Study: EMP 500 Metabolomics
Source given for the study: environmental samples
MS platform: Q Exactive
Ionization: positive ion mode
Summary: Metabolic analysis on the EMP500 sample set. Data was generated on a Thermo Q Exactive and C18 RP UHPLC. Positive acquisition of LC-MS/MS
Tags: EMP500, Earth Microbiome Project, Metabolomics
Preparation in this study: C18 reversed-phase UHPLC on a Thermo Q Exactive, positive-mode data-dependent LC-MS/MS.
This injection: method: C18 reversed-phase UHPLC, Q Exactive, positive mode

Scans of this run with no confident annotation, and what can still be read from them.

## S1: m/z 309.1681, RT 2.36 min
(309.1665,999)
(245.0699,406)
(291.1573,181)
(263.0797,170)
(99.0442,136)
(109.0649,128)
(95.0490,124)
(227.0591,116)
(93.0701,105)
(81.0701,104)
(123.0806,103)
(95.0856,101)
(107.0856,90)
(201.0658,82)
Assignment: Mass differences fit H2O to 291.1573. By mass alone: 107.0856 C8H11+, 95.0856 C7H11+, 93.0701 C7H9+, 81.0701 C6H9+. No formula scored well. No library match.

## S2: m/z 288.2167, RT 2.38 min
(225.1488,999) (C13H21O3+ loss of C2H9NO)
(207.1381,875) (C13H19O2+ loss of C2H11NO2)
(99.0441,750) (C5H7O2+)
(107.0854,660) (C8H11+)
(109.0652,599) (C7H9O+)
(93.0698,595) (C7H9+)
(95.0494,582) (C6H7O+)
(81.0702,555) (C6H9+)
(271.1429,552)
(95.0857,544) (C7H11+)
(119.0859,514) (C9H11+)
(121.1015,508)
(149.0967,507) (C10H13O+)
(147.0808,471) (C10H11O+)
Assignment: Ion formula probably C15H30NO4+.

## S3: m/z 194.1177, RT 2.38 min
(194.1176,999) (precursor)
(135.0442,529) (C8H7O2+ loss of C3H9N)
(58.0656,181) (C3H8N+)
(135.0805,159) (C9H11O+ loss of C2H5NO)
(81.0337,147) (C5H5O+)
(189.0435,100)
(93.0700,82) (C7H9+)
(171.0331,77)
(121.0649,67) (C8H9O+ loss of C3H7NO)
(133.1013,66) (C10H13+ loss of CH3NO2)
(89.0597,65)
(118.0651,63) (C8H8N+ loss of C3H8O2)
(56.9653,58)
(107.0856,57) (C8H11+ loss of C3H5NO2)
Assignment: C11H16NO2+; most likely C11H15NO2 as [M+H]+. No structure assigned.
Ranked candidates for C11H15NO2 [M+H]+: 0.30 3,4-Methylenedioxy-N-methylamphetamine (MDMA), CNC(C)Cc1ccc2c(c1)OCO2 | 0.03 1,3-Benzodioxolylbutanamine, CCC(N)Cc1ccc2c(c1)OCO2 | 0.67 other

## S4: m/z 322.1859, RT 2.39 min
(123.1169,999) (C9H15+)
(102.0917,970)
(95.0491,887) (C6H7O+)
(81.0700,786) (C6H9+)
(121.1010,754)
(93.0699,736) (C7H9+)
(109.0649,697) (C7H9O+)
(69.0338,696) (C4H5O+)
(149.0964,658) (C10H13O+)
(131.0858,657) (C10H11+)
(95.0856,655) (C7H11+)
(99.0441,620) (C5H7O2+)
(109.1012,590) (C8H13+)
(215.1512,583)
Assignment: Composition C14H28NO7+; not identified further. A better scan would help confirm this.

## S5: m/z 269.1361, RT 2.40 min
(269.1357,999) (precursor)
(229.0524,246)
(247.0625,144)
(109.0649,115) (C7H9O+)
(131.0858,93) (C10H11+)
(149.0963,91) (C10H13O+)
(209.1161,85) (C10H18NaO3+ loss of C2H4O2)
(107.0858,83) (C8H11+)
(97.0650,81) (C6H9O+)
(233.1534,80)
(81.0703,79) (C6H9+)
(93.0701,73) (C7H9+)
(95.0492,71) (C6H7O+)
(99.0442,69) (C5H7O2+)
Assignment: C12H22NaO5+; most likely C12H22O5 as [M+Na]+. No structure assigned. This ion alone may not settle the call.

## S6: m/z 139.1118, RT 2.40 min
(56.9653,999)
(139.1120,751) (precursor)
(69.0703,488) (C5H9+ loss of C4H6O)
(93.0700,418) (C7H9+ loss of C2H6O)
(95.0856,413) (C7H11+ loss of C2H4O)
(121.1013,406)
(81.0701,372) (C6H9+ loss of C3H6O)
(55.0548,186) (C4H7+ loss of C5H8O)
(97.0649,172) (C6H9O+ loss of C3H6)
(79.0545,160) (C6H7+ loss of C3H8O)
(67.0546,136) (C5H7+ loss of C4H8O)
(83.0494,96) (C5H7O+ loss of C4H8)
(97.1013,87) (C7H13+ loss of C2H2O)
(74.0967,80)
Assignment: Composition C9H15O+; not identified further.
Ranked candidates: 0.10 Trans,cis-2,6-Nonadienal, CCC=CCCC=CC=O as [M+H]+ | 0.05 4-Hydroxynonenal, CCCCCC(O)C=CC=O as [M+H-H2O]+ | 0.03 2-prop-2-enylcyclohexan-1-one, C=CCC1CCCCC1=O as [M+H]+ | 0.82 other

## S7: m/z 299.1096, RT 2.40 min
(299.1101,999) (precursor)
(199.0577,158) (C7H12NaO5+)
(195.0631,113) (C8H12NaO4+)
(99.0442,69) (C5H7O2+)
(81.0701,62) (C6H9+)
(102.0914,54)
(71.0495,53) (C4H7O+)
(95.0856,49) (C7H11+)
(107.0856,41) (C8H11+)
(76.0396,40)
(135.0809,40) (C9H11O+)
(193.1377,40)
(123.1171,38) (C9H15+)
(93.0700,37) (C7H9+)
Assignment: Ion formula probably C12H20NaO7+.

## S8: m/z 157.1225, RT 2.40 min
(69.0703,999) (C5H9+ loss of C4H8O2)
(125.0027,539)
(121.1013,503)
(97.1013,490) (C7H13+ loss of C2H4O2)
(81.0701,454) (C6H9+ loss of C3H8O2)
(139.1118,441) (C9H15O+ loss of H2O)
(93.0700,434) (C7H9+ loss of C2H8O2)
(55.0548,370) (C4H7+)
(95.0856,322) (C7H11+ loss of C2H6O2)
(97.0649,265) (C6H9O+ loss of C3H8O)
(106.9920,260)
(97.0077,185)
(79.0545,169) (C6H7+ loss of C3H10O2)
(83.0493,149) (C5H7O+ loss of C4H10O)
Assignment: Tentatively Delta-nonalactone, CCCCC1CCCC(=O)O1 or a related isomer (C9H16O2, [M+H]+). Likely class: Lactones.
Ranked candidates for C9H16O2 [M+H]+: 0.28 Delta-nonalactone, CCCCC1CCCC(=O)O1 | 0.14 -Nonanolactone, CCCCCC1CCC(=O)O1 | 0.05 3-Methyl-4-octanolide, CCCCC1OC(=O)CC1C | 0.03 4-Hydroxynonenal, CCCCCC(O)C=CC=O | 0.50 other

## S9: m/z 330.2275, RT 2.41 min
(99.0442,999) (C5H7O2+)
(267.1588,986) (C15H23O4+ loss of C2H9NO)
(109.0650,931) (C7H9O+)
(93.0699,782) (C7H9+)
(81.0702,779) (C6H9+)
(95.0492,749) (C6H7O+)
(149.0963,699) (C10H13O+)
(167.1072,687) (C10H15O2+)
(107.0856,666) (C8H11+)
(121.0649,626) (C8H9O+)
(95.0856,624) (C7H11+)
(123.0806,583) (C8H11O+)
(223.1336,568)
(135.0807,542) (C9H11O+)
Assignment: Ion formula probably C17H32NO5+.

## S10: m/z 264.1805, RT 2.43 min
(115.0756,999) (C6H11O2+)
(83.0856,942) (C6H11+)
(81.0701,941) (C6H9+)
(93.0702,927) (C7H9+)
(247.1320,865)
(109.1012,769) (C8H13+)
(111.0809,751) (C7H11O+)
(95.0858,732) (C7H11+)
(161.0963,714) (C11H13O+)
(121.1014,713)
(105.0700,712) (C8H9+)
(145.1019,656) (C11H13+)
(143.0862,627) (C11H11+)
(187.1129,621)
Assignment: C12H26NO5+; most likely C12H22O5 as [M+NH4]+. No structure assigned. A better scan would help confirm this.

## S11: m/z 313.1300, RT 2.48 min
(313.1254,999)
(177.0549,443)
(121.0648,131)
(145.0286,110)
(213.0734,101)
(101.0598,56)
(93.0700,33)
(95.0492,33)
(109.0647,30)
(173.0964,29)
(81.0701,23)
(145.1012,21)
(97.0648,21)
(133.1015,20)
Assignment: By mass alone: 93.0700 C7H9+, 81.0701 C6H9+. Tentative formulas, best first: C16H17N4O3+ 0.11. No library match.

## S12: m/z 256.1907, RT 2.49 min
(74.0968,999) (C4H12N+)
(95.0491,329) (C6H7O+)
(81.0701,312) (C6H9+)
(161.0959,310) (C11H13O+ loss of C3H13NO2)
(84.0808,286) (C5H10N+)
(232.9287,285)
(99.0440,272) (C5H7O2+)
(239.1283,271)
(95.0855,246) (C7H11+)
(101.0597,244) (C5H9O2+)
(221.1177,244)
(109.0651,243) (C7H9O+)
(93.0699,238) (C7H9+)
(109.1010,232) (C8H13+)
Assignment: Ion formula probably C14H26NO3+.

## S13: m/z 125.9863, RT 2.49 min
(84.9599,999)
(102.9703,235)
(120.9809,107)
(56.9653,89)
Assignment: Likely calcium adduct ion: CaC3H4NO2+.

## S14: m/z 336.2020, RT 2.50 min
(101.0597,999) (C5H9O2+)
(109.0650,627) (C7H9O+)
(251.1252,470)
(109.1013,456) (C8H13+)
(95.0858,439) (C7H11+)
(95.0492,422) (C6H7O+)
(99.0441,376) (C5H7O2+)
(121.0649,359) (C8H9O+)
(119.0856,347) (C9H11+)
(107.0854,345) (C8H11+)
(93.0699,342) (C7H9+)
(81.0701,328) (C6H9+)
(167.1069,328) (C10H15O2+)
(135.0804,326) (C9H11O+)
Assignment: C15H30NO7+; most likely C15H26O7 as [M+NH4]+. No structure assigned. A better scan would help confirm this.

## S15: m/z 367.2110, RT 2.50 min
(367.2102,999) (precursor)
(349.2003,139) (C20H29O5+ loss of H2O)
(251.1253,127)
(93.0699,125) (C7H9+)
(165.0911,117) (C10H13O2+)
(109.0650,115) (C7H9O+)
(99.0441,113) (C5H7O2+)
(95.0856,107) (C7H11+)
(95.0491,99) (C6H7O+)
(123.0808,98) (C8H11O+)
(97.0652,89) (C6H9O+)
(149.0964,87) (C10H13O+)
(81.0701,87) (C6H9+)
(161.0964,85) (C11H13O+)
Assignment: C20H31O6+; most likely C20H30O6 as [M+H]+. No structure assigned.

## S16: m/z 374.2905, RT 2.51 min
(293.2108,999) (C18H29O3+ loss of C2H11NO2)
(99.0443,911) (C5H7O2+)
(109.0651,902) (C7H9O+)
(107.0854,847) (C8H11+)
(95.0492,838) (C6H7O+)
(123.0806,734) (C8H11O+)
(127.0758,711) (C7H11O2+)
(149.0962,691) (C10H13O+)
(275.2002,639) (C18H27O2+ loss of C2H13NO3)
(95.0857,607) (C7H11+)
(81.0701,605) (C6H9+)
(153.0912,601) (C9H13O2+)
(133.1014,593) (C10H13+)
(85.0649,589) (C5H9O+)
Assignment: Ion formula probably C20H40NO5+. This spectrum alone may not be enough to confirm it.

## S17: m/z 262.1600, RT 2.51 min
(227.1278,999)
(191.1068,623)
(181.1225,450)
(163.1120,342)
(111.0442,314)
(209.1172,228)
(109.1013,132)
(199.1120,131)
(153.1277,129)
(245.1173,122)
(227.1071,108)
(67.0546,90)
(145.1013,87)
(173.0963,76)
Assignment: By mass alone: 153.1277 C10H17O+, 109.1013 C8H13+, 67.0546 C5H7+. No formula scored well. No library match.

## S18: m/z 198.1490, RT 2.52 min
(198.1490,999) (precursor)
(100.0758,924) (C5H10NO+ loss of C6H10O)
(135.1170,684) (C10H15+ loss of CH5NO2)
(81.0337,662) (C5H5O+)
(81.0700,527) (C6H9+)
(69.0703,424) (C5H9+)
(93.0700,418) (C7H9+)
(107.0857,388) (C8H11+ loss of C3H9NO2)
(74.0968,356) (C4H12N+)
(125.0026,329)
(152.1436,316) (C10H18N+ loss of CH2O2)
(121.1013,307)
(175.0275,273)
(56.9653,260)
Assignment: Composition C11H20NO2+; not identified further. A better scan would help confirm this.

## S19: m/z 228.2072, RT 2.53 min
(72.0811,999) (C4H10N+)
(156.1388,610) (C9H18NO+ loss of C3H8N2)
(109.1014,584) (C8H13+)
(183.1495,514) (C10H19N2O+ loss of C2H7N)
(95.0493,505) (C6H7O+)
(133.1013,383)
(111.0440,381)
(99.0442,377)
(67.0546,353) (C5H7+)
(119.0858,340) (C9H11+)
(81.0702,321) (C6H9+)
(107.0858,300) (C8H11+)
(95.0854,281) (C7H11+)
(83.0494,277) (C5H7O+)
Assignment: Composition C12H26N3O+; not identified further. A better scan would help confirm this.

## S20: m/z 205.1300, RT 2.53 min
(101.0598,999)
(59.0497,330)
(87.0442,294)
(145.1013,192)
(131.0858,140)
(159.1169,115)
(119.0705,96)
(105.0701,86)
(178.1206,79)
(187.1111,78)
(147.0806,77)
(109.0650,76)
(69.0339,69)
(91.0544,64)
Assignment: Ion formula probably C10H18N2NaO+. A better scan would help confirm this. Some main peaks are unassigned, so the spectrum may be mixed.

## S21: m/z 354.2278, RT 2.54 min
(99.0441,999) (C5H7O2+)
(109.0647,841) (C7H9O+)
(95.0494,794) (C6H7O+)
(93.0701,691) (C7H9+)
(121.0650,562) (C8H9O+)
(151.0759,544) (C9H11O2+)
(135.0807,514) (C9H11O+)
(109.1015,504) (C8H13+)
(81.0701,496) (C6H9+)
(107.0493,476) (C7H7O+)
(107.0856,471) (C8H11+)
(165.0915,441) (C10H13O2+)
(119.0855,438) (C9H11+)
(149.0961,432) (C10H13O+)
Assignment: Ion formula probably C19H32NO5+.

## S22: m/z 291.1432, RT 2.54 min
(101.0598,999) (C5H9O2+)
(59.0497,179) (C3H7O+)
(99.0441,159) (C5H7O2+)
(87.0443,150) (C4H7O2+)
(119.0706,88) (C5H11O3+)
(109.0650,66) (C7H9O+)
(145.1014,59) (C11H13+)
(81.0701,55) (C6H9+)
(135.0807,48) (C9H11O+)
(71.0495,47) (C4H7O+)
(93.0700,44) (C7H9+)
(131.0857,40) (C10H11+)
(173.0956,39)
(123.0803,39)
Assignment: C13H23O7+; most likely C13H22O7 as [M+H]+. No structure assigned.
Ranked candidates for C13H22O7 [M+H]+: 0.19 COC(=O)CC(C)OC(=O)CC(C)OC(=O)CC(C)O | 0.04 3-[3-(4-hydroxybutanoyloxy)pentanoyloxy]butanoic acid, CCC(CC(=O)OC(C)CC(=O)O)OC(=O)CCCO | 0.77 other

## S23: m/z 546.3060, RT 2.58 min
(265.1432,999) (C15H21O4+)
(229.1224,668) (C15H17O2+)
(282.1696,545) (C15H24NO4+)
(247.1329,297) (C15H19O3+)
(183.1169,187) (C14H15+)
(201.1275,112) (C14H17O+)
(266.1466,63)
(230.1256,45)
(211.1117,43) (C15H15O+)
(283.1764,31)
(173.1326,21)
(187.1120,21)
Assignment: Ion formula probably C30H44NO8+. This ion alone may not settle the call.

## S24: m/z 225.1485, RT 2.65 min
(183.1359,999)
(99.0441,795) (C5H7O2+)
(81.0337,522) (C5H5O+)
(107.0856,514) (C8H11+)
(149.0960,430) (C10H13O+ loss of C3H8O2)
(109.0648,403) (C7H9O+)
(225.1492,395) (precursor)
(119.0858,365) (C9H11+)
(81.0701,361) (C6H9+)
(121.1014,352)
(123.0806,351) (C8H11O+)
(95.0857,342) (C7H11+)
(93.0700,341) (C7H9+)
(207.1384,328) (C13H19O2+ loss of H2O)
Assignment: C13H21O3+; most likely C13H20O3 as [M+H]+. No structure assigned.

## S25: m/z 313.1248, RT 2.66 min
(313.1253,999) (precursor)
(209.0786,380) (C9H14NaO4+)
(213.0735,211) (C8H14NaO5+)
(127.0366,29) (C4H8NaO3+)
(210.0819,20)
(214.0767,8)
Assignment: Tentatively COC(=O)CC(C)OC(=O)CC(C)OC(=O)CC(C)O (C13H22O7, [M+Na]+).
Ranked candidates for C13H22O7 [M+Na]+: 0.61 COC(=O)CC(C)OC(=O)CC(C)OC(=O)CC(C)O | 0.39 other

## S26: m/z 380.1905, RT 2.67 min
(69.0338,999) (C4H5O+)
(87.0442,313) (C4H7O2+)
(155.0703,280) (C8H11O3+)
(88.0757,264)
(89.1074,235)
(72.0811,191)
(173.0817,178) (C8H13O4+)
(109.1012,143) (C8H13+)
(313.1269,122) (C15H21O7+ loss of CH9NO2)
(109.0648,122) (C7H9O+)
(191.0916,109) (C8H15O5+)
(105.0548,104) (C4H9O3+)
(93.0700,97) (C7H9+)
(81.0700,95) (C6H9+)
Assignment: Composition C16H30NO9+; not identified further. A better scan would help confirm this.

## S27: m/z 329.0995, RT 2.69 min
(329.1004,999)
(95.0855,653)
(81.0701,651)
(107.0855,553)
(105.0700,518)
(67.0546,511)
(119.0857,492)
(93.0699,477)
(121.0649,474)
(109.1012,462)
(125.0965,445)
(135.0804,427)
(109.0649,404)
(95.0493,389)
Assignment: Tentative formulas, best first: C11H22O9P+ 0.56; C16H18NaO6+ 0.12. If right, neutral C11H21O9P, [M+H]+. If C11H22O9P+: fragment formulas: 135.0804 C9H11O+, 125.0965 C8H13O+, 121.0649 C8H9O+, 119.0857 C9H11+, 109.1012 C8H13+, 109.0649 C7H9O+, 107.0855 C8H11+, 105.0700 C8H9+, 95.0855 C7H11+, 95.0493 C6H7O+, 93.0699 C7H9+, 81.0701 C6H9+, 67.0546 C5H7+. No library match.

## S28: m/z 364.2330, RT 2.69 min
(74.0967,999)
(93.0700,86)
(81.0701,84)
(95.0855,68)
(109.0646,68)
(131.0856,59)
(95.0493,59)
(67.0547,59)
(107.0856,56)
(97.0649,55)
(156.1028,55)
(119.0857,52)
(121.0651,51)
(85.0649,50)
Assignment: Tentative formulas, best first: C17H34NO7+ 0.78. If C17H34NO7+: fragment formulas: 156.1028 C8H14NO2+, 131.0856 C10H11+, 121.0651 C8H9O+, 119.0857 C9H11+, 109.0646 C7H9O+, 107.0856 C8H11+, 97.0649 C6H9O+, 95.0855 C7H11+, 95.0493 C6H7O+, 93.0700 C7H9+, 85.0649 C5H9O+, 81.0701 C6H9+, 67.0547 C5H7+. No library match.

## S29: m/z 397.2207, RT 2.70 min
(397.2219,999) (precursor)
(109.0648,273) (C7H9O+)
(95.0493,252) (C6H7O+)
(81.0701,227) (C6H9+)
(93.0699,208) (C7H9+)
(83.0492,207) (C5H7O+)
(135.0803,203) (C9H11O+)
(107.0855,193) (C8H11+)
(109.1011,189) (C8H13+)
(97.0650,170) (C6H9O+)
(119.0857,166) (C9H11+)
(85.0649,166) (C5H9O+)
(133.1012,163) (C10H13+)
(95.0855,157) (C7H11+)
Assignment: C21H33O7+; most likely C21H32O7 as [M+H]+. No structure assigned.
Ranked candidates for C21H32O7 [M+H]+: 0.07 COC1CC2CC(C)C(=O)C=CC=CCC(C)OC(=O)CC(O)C(OC)C2O1 | 0.05 C=C1COC(CCC2CC(O)C(C3CC(O)C4OC(CC=O)CCC4O3)O2)C1 | 0.88 other
